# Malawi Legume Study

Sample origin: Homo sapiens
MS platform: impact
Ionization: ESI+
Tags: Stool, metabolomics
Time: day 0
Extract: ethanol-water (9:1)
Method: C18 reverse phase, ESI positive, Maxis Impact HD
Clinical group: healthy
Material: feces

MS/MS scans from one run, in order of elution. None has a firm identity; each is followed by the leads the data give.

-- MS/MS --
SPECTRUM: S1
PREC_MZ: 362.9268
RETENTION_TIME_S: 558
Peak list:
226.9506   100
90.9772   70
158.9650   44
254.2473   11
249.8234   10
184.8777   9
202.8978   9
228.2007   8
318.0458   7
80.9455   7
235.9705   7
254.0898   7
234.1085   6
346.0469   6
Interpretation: Reads as inorganic or metal-containing ion. This scan alone may not settle the call.

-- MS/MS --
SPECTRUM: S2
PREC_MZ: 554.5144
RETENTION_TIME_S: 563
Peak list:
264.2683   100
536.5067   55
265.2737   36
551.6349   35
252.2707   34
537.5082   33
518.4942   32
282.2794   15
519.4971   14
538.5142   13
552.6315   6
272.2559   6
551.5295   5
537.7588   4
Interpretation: Neutral losses: 2 H2O to 518.4942. Ion formula C34H68NO4+; adduct and structure open. This scan alone may not settle the call.

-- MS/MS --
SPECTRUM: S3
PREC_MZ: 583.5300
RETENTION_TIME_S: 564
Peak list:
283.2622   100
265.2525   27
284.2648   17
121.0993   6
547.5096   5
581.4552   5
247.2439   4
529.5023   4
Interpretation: Ion C36H71O5+, likely [M+H]+ of C36H70O5; structure open. This scan alone may not settle the call.
Structure candidates for C36H70O5 [M+H]+, most likely first: 0.29 12-(7-hydroxyoctadecanoyloxy)octadecanoic acid, CCCCCCCCCCCC(O)CCCCCC(=O)OC(CCCCCC)CCCCCCCCCCC(=O)O; 0.13 12-(12-hydroxyoctadecanoyloxy)octadecanoic acid, CCCCCCC(O)CCCCCCCCCCC(=O)OC(CCCCCC)CCCCCCCCCCC(=O)O; 0.03 2-(2-hexadecanoyloxyethoxy)ethyl hexadecanoate, CCCCCCCCCCCCCCCC(=O)OCCOCCOC(=O)CCCCCCCCCCCCCCC; 0.55 other

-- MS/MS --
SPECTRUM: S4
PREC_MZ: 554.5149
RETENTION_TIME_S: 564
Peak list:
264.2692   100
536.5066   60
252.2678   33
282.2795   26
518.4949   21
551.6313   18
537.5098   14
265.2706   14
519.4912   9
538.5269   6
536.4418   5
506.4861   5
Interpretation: Neutral losses: 2 H2O to 518.4949. Ion C34H68NO4+, likely [M+H]+ of C34H67NO4; structure open. This scan alone may not settle the call.

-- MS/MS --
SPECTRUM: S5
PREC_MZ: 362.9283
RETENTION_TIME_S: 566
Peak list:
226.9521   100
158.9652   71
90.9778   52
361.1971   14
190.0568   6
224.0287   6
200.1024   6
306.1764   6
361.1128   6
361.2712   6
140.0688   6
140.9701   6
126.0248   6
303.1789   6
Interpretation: Reads as inorganic or metal-containing ion.

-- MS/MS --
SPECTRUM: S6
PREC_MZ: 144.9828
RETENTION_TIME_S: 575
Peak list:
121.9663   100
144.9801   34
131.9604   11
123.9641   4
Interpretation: Reads as inorganic or metal-containing ion.

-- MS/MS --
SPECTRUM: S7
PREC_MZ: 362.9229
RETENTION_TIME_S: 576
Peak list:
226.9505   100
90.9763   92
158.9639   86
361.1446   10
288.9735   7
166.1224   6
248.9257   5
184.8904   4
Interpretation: Reads as inorganic or metal-containing ion.

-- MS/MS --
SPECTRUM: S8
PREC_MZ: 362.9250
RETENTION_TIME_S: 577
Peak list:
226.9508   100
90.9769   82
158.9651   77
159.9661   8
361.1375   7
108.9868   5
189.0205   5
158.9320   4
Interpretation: Reads as inorganic or metal-containing ion.
